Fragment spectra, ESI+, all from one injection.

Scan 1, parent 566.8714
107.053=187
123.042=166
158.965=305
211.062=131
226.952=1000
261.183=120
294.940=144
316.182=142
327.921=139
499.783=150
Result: Reads as inorganic or metal-containing ion. A better scan would help confirm this. tR 542 s.

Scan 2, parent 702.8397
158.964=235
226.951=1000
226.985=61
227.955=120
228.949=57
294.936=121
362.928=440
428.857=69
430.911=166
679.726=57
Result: Probably not a sample metabolite as such: salt cluster ion, C7H9N2O21Na9K+. tR 586 s.

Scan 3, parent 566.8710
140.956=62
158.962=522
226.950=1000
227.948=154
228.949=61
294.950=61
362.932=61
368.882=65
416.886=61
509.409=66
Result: Reads as inorganic or metal-containing ion. A better scan would help confirm this. tR 575 s.

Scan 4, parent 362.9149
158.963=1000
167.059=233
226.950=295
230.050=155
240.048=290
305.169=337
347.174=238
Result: Reads as inorganic or metal-containing ion. A better scan would help confirm this. tR 547 s.

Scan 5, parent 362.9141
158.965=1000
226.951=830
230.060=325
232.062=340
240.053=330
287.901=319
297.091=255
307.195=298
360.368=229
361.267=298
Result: Reads as inorganic or metal-containing ion. A better scan would help confirm this. tR 578 s.

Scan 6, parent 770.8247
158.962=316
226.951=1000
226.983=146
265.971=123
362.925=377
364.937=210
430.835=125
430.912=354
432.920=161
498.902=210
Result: Probably not a sample metabolite as such: salt cluster ion, C8H13O23S2Na10+. A better scan would help confirm this. tR 567 s.

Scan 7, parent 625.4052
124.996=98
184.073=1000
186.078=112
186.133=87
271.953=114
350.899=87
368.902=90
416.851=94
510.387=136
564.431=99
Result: Tentatively the lipid PC 26:4 (C34H60NO8P, [M+H-H2O]+). The selected precursor is its M+1 isotope peak. tR 434 s.

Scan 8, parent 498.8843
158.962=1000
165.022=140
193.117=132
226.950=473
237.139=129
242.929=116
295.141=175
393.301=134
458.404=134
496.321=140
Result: Reads as inorganic or metal-containing ion. A better scan would help confirm this. tR 558 s.

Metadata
Organism: Acropora yongei
Acquired on: maXis
Extract: 70% methanol
Material: coral tissue extract
Method: C18 UPLC, positive ESI, maXis Q-TOF
Dataset: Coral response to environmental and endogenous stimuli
